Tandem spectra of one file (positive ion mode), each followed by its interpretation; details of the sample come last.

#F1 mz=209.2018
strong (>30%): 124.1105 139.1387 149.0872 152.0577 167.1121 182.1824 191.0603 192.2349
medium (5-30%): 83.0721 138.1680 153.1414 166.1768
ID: Composition C13H25N2+; not identified further. This scan alone may not settle the call. Eluted at 29.9 min.

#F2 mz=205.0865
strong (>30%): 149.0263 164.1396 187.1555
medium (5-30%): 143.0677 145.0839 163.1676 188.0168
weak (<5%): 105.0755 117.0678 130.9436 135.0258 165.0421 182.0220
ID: Composition C12H13O3+; not identified further. This scan alone may not settle the call. Much of the strong signal is not assigned to this ion. Eluted at 30.4 min.

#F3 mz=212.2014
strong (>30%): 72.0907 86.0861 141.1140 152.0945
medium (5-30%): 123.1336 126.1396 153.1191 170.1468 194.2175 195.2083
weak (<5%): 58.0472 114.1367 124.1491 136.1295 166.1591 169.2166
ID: Best ion formula, uncertain: C13H26NO+. This scan alone may not settle the call. Eluted at 31.2 min.

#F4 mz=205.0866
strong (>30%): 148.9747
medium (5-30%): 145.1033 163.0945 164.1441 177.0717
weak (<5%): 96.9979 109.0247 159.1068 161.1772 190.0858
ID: Best ion formula, uncertain: C12H13O3+. This scan alone may not settle the call. Much of the strong signal is not assigned to this ion. Eluted at 30.8 min.

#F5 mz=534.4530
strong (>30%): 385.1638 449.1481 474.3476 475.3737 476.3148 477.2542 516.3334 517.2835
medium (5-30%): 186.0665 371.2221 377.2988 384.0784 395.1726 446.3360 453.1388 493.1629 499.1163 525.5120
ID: Best ion formula, uncertain: C33H60NO4+. This scan alone may not settle the call. Eluted at 29.5 min.

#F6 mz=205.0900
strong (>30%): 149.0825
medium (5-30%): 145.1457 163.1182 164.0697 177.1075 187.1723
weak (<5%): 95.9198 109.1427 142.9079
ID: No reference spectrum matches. No confident formula. Eluted at 31.0 min.

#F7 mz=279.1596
strong (>30%): 149.0239 [C8H5O3+]
medium (5-30%): 279.1565
weak (<5%): 219.1867
ID: Ion C16H23O4+, likely [M+H]+ of C16H22O4; structure open. Class: Benzene and substituted derivatives. Eluted at 31.7 min.
Chance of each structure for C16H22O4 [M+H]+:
  Dibutyl phthalate, CCCCOC(=O)c1ccccc1C(=O)OCCCC, p=0.30
  Diisobutyl phthalate, CC(C)COC(=O)c1ccccc1C(=O)OCC(C)C, p=0.07
  Octyl hydrogen phthalate, CCCCCCCCOC(=O)c1ccccc1C(=O)O, p=0.07
  none of these, p=0.56

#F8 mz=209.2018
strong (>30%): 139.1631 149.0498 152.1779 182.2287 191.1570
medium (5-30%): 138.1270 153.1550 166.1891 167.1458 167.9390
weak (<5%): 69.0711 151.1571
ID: Composition C13H25N2+; not identified further. This scan alone may not settle the call. Eluted at 30.5 min.

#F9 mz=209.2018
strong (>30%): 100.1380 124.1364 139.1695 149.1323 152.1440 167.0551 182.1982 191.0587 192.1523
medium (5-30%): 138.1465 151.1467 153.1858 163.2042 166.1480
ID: Best ion formula, uncertain: C13H25N2+. This scan alone may not settle the call. Eluted at 31.4 min.

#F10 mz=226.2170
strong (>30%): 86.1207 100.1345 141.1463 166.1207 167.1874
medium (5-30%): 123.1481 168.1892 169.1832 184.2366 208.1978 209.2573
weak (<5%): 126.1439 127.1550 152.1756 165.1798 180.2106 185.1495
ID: Best ion formula, uncertain: C14H28NO+. This scan alone may not settle the call. Much of the strong signal is not assigned to this ion. Eluted at 29.4 min.

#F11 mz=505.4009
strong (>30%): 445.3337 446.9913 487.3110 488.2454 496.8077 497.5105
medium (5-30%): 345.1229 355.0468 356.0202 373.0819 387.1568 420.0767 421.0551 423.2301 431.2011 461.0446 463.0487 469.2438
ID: Best ion formula, uncertain: C30H53N2O4+. This scan alone may not settle the call. Much of the strong signal is not assigned to this ion. Eluted at 29.7 min.

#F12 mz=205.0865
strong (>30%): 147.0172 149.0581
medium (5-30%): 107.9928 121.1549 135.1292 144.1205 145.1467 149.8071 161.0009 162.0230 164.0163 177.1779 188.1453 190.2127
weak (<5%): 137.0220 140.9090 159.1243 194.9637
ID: Best ion formula, uncertain: C12H13O3+. This scan alone may not settle the call. Much of the strong signal is not assigned to this ion. Eluted at 31.4 min.

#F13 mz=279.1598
strong (>30%): 149.0240 [C8H5O3+]
weak (<5%): 279.1574 [precursor]
ID: Ion C16H23O4+, likely [M+H]+ of C16H22O4; structure open. Class: Benzene and substituted derivatives. Eluted at 31.3 min.
Chance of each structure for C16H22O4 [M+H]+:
  Dibutyl phthalate, CCCCOC(=O)c1ccccc1C(=O)OCCCC, p=0.30
  Diisobutyl phthalate, CC(C)COC(=O)c1ccccc1C(=O)OCC(C)C, p=0.07
  Octyl hydrogen phthalate, CCCCCCCCOC(=O)c1ccccc1C(=O)O, p=0.07
  none of these, p=0.56

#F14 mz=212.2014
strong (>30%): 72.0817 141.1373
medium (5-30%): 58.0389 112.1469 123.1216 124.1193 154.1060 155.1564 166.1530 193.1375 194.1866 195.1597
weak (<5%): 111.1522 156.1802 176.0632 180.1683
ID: Best ion formula, uncertain: C13H26NO+. Eluted at 29.4 min.

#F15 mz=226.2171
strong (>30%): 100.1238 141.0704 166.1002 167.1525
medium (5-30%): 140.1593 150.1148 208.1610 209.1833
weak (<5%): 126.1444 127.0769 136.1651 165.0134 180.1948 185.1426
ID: Best ion formula, uncertain: C14H28NO+. This scan alone may not settle the call. Eluted at 30.4 min.

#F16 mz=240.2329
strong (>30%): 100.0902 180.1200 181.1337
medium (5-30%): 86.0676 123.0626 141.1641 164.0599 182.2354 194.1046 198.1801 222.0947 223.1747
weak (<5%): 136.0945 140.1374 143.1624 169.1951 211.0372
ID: Best ion formula, uncertain: C15H30NO+. This scan alone may not settle the call. Eluted at 30.6 min.

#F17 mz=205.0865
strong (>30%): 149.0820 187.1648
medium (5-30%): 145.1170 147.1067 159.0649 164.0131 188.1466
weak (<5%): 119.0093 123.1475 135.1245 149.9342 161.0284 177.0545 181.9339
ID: Best ion formula, uncertain: C12H13O3+. This scan alone may not settle the call. Much of the strong signal is not assigned to this ion. Eluted at 29.9 min.

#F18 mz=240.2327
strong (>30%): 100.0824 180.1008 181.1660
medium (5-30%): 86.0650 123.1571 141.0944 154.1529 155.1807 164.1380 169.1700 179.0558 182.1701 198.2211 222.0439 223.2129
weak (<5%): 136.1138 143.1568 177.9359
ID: Best ion formula, uncertain: C15H30NO+. This scan alone may not settle the call. Eluted at 31.0 min.

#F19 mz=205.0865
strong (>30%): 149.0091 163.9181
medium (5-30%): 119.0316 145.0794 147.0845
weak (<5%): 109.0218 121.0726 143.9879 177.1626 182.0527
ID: Best ion formula, uncertain: C12H13O3+. This scan alone may not settle the call. Much of the strong signal is not assigned to this ion. Eluted at 29.3 min.

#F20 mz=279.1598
strong (>30%): 149.0238 [C8H5O3+]
medium (5-30%): 279.1566
weak (<5%): 219.1864
ID: Ion C16H23O4+, likely [M+H]+ of C16H22O4; structure open. Class: Benzene and substituted derivatives. Eluted at 29.6 min.
Chance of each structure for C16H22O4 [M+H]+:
  Dibutyl phthalate, CCCCOC(=O)c1ccccc1C(=O)OCCCC, p=0.35
  Diisobutyl phthalate, CC(C)COC(=O)c1ccccc1C(=O)OCC(C)C, p=0.07
  Octyl hydrogen phthalate, CCCCCCCCOC(=O)c1ccccc1C(=O)O, p=0.06
  none of these, p=0.52

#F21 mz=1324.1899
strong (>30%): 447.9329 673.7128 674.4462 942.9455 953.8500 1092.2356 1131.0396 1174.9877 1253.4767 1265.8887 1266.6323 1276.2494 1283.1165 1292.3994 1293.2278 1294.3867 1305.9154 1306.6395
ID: Best ion formula, uncertain: C90H156NaO4+. Another ion of the same compound would help confirm this. Eluted at 29.0 min.

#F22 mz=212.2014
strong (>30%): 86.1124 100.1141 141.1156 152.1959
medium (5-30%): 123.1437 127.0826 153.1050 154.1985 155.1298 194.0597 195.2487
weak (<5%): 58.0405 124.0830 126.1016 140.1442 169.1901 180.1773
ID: Ion C13H26NO+, likely [M+H]+ of C13H25NO; structure open. Eluted at 30.6 min.

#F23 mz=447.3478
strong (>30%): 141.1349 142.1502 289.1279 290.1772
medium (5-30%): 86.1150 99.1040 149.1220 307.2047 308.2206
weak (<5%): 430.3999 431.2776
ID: Best ion formula, uncertain: C28H47O4+. This scan alone may not settle the call. Much of the strong signal is not assigned to this ion. Eluted at 31.7 min.

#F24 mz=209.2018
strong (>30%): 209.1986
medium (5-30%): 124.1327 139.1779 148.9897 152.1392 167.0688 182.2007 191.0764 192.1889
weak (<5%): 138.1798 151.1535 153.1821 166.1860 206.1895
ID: Composition C13H25N2+; not identified further. This scan alone may not settle the call. Eluted at 30.9 min.

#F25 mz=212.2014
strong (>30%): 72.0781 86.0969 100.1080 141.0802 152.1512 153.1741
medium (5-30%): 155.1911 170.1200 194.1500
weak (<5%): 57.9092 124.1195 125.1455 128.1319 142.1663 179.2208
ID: Ion C13H26NO+, likely [M+H]+ of C13H25NO; structure open. Eluted at 31.7 min.

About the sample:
Species: Homo sapiens
Acquired on: LTQ Velos ETD
Preparation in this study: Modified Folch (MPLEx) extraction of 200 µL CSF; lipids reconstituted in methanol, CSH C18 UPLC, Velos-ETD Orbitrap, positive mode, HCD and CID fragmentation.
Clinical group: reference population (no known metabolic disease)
Material: cerebrospinal fluid
Method: lipidomics LC-MS/MS positive mode
Title: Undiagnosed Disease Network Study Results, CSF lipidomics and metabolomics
